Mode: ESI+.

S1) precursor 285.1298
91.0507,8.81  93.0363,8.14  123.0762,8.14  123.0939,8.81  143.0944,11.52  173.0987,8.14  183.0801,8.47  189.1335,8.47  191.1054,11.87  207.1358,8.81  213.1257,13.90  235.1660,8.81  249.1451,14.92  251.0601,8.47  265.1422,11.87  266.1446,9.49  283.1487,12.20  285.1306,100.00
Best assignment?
Tentative composition C12H22NaO6+. Another ion of the same compound would help confirm this. Eluted at 197 s.

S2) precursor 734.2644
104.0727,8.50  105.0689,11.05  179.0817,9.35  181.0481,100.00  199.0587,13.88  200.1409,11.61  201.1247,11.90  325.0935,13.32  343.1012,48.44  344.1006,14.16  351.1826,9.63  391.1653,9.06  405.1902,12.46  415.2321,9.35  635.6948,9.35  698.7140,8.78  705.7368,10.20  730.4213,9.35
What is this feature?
Tentative composition C35H44NO16+. (p = 0.60). Eluted at 210 s.
Assigned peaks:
105.0689 C8H9+
181.0481 C9H9O4+
199.0587 C9H11O5+
200.1409 C14H18N+
201.1247 C14H17O+
343.1012 C15H19O9+
391.1653 C28H23O2+
415.2321 C21H35O8+

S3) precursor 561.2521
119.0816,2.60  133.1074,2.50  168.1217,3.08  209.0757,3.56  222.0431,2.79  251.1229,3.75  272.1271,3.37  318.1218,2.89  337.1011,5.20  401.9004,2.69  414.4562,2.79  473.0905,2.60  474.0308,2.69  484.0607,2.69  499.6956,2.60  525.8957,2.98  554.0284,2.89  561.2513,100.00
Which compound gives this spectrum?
Composition C24H42NaO13+; not identified further. Another ion of the same compound would help confirm this. Eluted at 214 s.

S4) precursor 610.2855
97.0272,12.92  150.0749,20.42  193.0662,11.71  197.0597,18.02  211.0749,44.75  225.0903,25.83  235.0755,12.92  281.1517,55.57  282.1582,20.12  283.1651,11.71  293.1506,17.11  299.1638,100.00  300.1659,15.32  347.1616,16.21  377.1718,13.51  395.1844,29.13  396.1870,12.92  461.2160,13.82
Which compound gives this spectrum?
Tentative composition C30H44NO12+. (p = 0.57). Eluted at 216 s.
Assigned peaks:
97.0272 C5H5O2+
150.0749 C5H12NO4+
197.0597 C13H9O2+
211.0749 C14H11O2+
225.0903 C15H13O2+
235.0755 C16H11O2+
281.1517 C19H21O2+
283.1651 C19H23O2+
293.1506 C20H21O2+
299.1638 C19H23O3+
395.1844 C17H31O10+
461.2160 C25H33O8+

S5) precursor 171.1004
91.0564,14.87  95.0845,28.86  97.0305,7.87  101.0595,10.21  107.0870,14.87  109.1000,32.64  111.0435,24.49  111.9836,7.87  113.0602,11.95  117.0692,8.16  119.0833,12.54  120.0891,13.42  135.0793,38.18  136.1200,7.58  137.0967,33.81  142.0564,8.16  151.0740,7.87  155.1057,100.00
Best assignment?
Tentative composition C9H15O3+. This scan alone may not settle the call. Eluted at 221 s.

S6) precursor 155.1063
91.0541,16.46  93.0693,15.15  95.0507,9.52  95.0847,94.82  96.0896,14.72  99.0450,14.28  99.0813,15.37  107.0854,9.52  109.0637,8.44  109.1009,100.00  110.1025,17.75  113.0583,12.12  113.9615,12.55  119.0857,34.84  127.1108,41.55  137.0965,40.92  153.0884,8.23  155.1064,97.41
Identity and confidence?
C9H15O2+; most likely C9H14O2 as [M+H]+. No structure assigned. (p = 0.89). Eluted at 222 s.
Assigned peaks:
91.0541 C7H7+ (loss of C2H8O2)
93.0693 C7H9+ (loss of C2H6O2)
95.0847 C7H11+ (loss of C2H4O2)
99.0450 C5H7O2+ (loss of C4H8)
99.0813 C6H11O+ (loss of C3H4O)
107.0854 C8H11+ (loss of CH4O2)
109.0637 C7H9O+ (loss of C2H6O)
109.1009 C8H13+ (loss of CH2O2)
113.0583 C6H9O2+ (loss of C3H6)
119.0857 C9H11+ (loss of 2 H2O)
127.1108 C8H15O+ (loss of CO)
137.0965 C9H13O+ (loss of H2O)
155.1064 C9H15O2+ precursor
Ranked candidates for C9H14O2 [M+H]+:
5-pent-1-enyloxolan-2-one, CCCC=CC1CCC(=O)O1 0.14
5-(3-methylbut-1-enyl)oxolan-2-one, CC(C)C=CC1CCC(=O)O1 0.04
none of these 0.82

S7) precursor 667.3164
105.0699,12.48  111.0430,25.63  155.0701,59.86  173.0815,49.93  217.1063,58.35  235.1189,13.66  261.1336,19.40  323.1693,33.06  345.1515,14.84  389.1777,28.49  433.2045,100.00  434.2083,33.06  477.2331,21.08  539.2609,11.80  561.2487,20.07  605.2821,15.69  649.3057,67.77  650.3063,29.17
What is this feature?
Tentative composition C38H43N4O7+. (p = 0.51). Eluted at 247 s.
Assigned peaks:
105.0699 C8H9+
111.0430 C6H7O2+
155.0701 C8H11O3+
323.1693 C15H23N4O4+
345.1515 C17H21N4O4+
561.2487 C34H33N4O4+
649.3057 C38H41N4O6+ (loss of H2O)

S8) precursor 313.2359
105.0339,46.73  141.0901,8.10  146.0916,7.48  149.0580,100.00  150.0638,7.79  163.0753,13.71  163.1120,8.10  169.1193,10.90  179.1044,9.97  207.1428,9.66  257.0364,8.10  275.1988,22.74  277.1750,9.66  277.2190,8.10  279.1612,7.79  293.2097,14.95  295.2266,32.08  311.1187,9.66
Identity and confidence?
Tentative composition C18H33O4+. (p = 0.68). Eluted at 271 s.
Assigned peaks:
105.0339 C7H5O+
141.0901 C8H13O2+
149.0580 C9H9O2+
163.0753 C10H11O2+
163.1120 C11H15O+
169.1193 C10H17O2+
295.2266 C18H31O3+ (loss of H2O)

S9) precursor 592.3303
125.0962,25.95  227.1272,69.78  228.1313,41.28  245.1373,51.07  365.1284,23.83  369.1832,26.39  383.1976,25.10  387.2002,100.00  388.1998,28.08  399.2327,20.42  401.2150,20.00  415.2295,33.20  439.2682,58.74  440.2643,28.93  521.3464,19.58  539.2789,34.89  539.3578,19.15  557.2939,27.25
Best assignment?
Tentative composition C28H50NO12+. Another ion of the same compound would help confirm this. (p = 0.78). Eluted at 291 s.
Assigned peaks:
125.0962 C8H13O+
227.1272 C12H19O4+
245.1373 C12H21O5+
387.2002 C19H31O8+
399.2327 C21H35O7+
401.2150 C20H33O8+
415.2295 C21H35O8+
439.2682 C24H39O7+
440.2643 C23H38NO7+
539.2789 C28H43O10+ (loss of 2 H2O + NH3)
557.2939 C28H45O11+ (loss of H2O + NH3)

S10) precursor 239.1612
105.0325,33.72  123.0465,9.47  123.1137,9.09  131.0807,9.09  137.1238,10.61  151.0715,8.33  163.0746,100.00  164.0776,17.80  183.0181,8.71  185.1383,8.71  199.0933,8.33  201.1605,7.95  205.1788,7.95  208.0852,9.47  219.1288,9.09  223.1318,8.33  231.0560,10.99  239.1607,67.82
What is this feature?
Tentative composition C12H24NaO3+. Some main peaks are unassigned, so the spectrum may be mixed. Eluted at 299 s.

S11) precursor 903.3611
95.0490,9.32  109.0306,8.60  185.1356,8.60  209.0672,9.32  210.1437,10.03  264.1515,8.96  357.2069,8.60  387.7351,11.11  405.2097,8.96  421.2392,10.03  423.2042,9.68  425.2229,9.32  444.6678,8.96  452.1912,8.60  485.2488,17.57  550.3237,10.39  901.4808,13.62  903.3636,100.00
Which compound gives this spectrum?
C40H64KO20+; most likely C40H64O20 as [M+K]+. No structure assigned. Another ion of the same compound would help confirm this. (p = 0.72). Eluted at 318 s.
Assigned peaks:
95.0490 C6H7O+
405.2097 C19H33O9+
903.3636 C40H64KO20+ precursor

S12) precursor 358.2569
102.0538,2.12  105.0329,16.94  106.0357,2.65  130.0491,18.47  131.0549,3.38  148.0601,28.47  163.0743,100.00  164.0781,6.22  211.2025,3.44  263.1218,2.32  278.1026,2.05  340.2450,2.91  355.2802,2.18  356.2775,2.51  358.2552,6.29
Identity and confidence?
C19H36NO5+; most likely C19H35NO5 as [M+H]+. No structure assigned. This scan alone may not settle the call. (p = 0.85). Eluted at 351 s.
Assigned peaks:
105.0329 C7H5O+
130.0491 C5H8NO3+
148.0601 C5H10NO4+
163.0743 C10H11O2+
358.2552 C19H36NO5+ precursor
Ranked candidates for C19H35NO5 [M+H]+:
2-(tetradecanoylamino)pentanedioic acid, CCCCCCCCCCCCCC(=O)NC(CCC(=O)O)C(=O)O 0.42
none of these 0.58

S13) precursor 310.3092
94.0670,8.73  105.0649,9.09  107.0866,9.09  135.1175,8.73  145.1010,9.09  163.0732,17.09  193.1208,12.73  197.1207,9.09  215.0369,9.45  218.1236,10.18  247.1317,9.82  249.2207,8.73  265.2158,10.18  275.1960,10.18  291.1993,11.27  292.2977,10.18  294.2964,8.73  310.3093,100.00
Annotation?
Tentative composition C20H40NO+. Another ion of the same compound would help confirm this. Eluted at 352 s.

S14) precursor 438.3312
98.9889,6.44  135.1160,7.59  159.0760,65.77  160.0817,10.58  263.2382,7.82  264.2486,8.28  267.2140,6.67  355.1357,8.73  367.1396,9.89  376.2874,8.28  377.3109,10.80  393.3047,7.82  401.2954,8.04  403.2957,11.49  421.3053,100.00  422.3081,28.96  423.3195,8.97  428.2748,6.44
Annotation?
Tentative composition C24H44N3O4+. (p = 0.57). Eluted at 357 s.
Assigned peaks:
135.1160 C10H15+
159.0760 C6H11N2O3+
263.2382 C18H31O+
377.3109 C23H41N2O2+ (loss of CH3NO2)
393.3047 C23H41N2O3+ (loss of CH3NO)
403.2957 C24H39N2O3+ (loss of H2O + NH3)
421.3053 C24H41N2O4+ (loss of NH3)

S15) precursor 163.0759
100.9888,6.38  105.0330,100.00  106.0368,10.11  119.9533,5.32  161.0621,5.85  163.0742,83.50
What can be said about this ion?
C10H11O2+; most likely C10H10O2 as [M+H]+. No structure assigned. (p = 0.78). Eluted at 418 s.
Assigned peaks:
105.0330 C7H5O+ (loss of C3H6O)
163.0742 C10H11O2+ precursor
Ranked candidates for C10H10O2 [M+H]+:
Allyl benzoate, C=CCOC(=O)c1ccccc1 0.34
1-(7-methoxycyclohepta-1,3,4,6-tetraen-1-yl)ethanone, COC1=CC=C=CC=C1C(C)=O 0.12
Benzoylacetone, CC(=O)CC(=O)c1ccccc1 0.10
none of these 0.44

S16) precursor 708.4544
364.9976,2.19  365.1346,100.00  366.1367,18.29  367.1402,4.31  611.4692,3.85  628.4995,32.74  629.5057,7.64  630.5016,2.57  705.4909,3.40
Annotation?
Tentative composition C32H70NO13S+. Another ion of the same compound would help confirm this. Eluted at 455 s.

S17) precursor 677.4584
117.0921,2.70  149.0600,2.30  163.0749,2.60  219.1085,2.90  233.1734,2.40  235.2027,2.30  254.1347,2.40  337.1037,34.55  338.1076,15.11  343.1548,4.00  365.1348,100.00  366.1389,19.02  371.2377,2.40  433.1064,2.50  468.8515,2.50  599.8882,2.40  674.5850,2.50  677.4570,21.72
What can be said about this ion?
Tentative composition C34H70KO10+. Another ion of the same compound would help confirm this. (p = 0.61). Eluted at 476 s.

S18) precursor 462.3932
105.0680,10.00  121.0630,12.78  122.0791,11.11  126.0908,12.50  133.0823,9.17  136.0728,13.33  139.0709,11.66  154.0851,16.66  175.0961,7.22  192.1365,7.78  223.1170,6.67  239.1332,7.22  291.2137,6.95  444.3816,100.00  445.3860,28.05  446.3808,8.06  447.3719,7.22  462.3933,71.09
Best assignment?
Tentative composition C29H52NO3+. (p = 0.74). Eluted at 510 s.
Assigned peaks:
105.0680 C8H9+
121.0630 C8H9O+
122.0791 C4H12NO3+
126.0908 C7H12NO+
154.0851 C8H12NO2+
192.1365 C12H18NO+
444.3816 C29H50NO2+ (loss of H2O)
462.3933 C29H52NO3+ precursor

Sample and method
Species: Homo sapiens
Mass spectrometer: maXis
Material: skin swab
Project: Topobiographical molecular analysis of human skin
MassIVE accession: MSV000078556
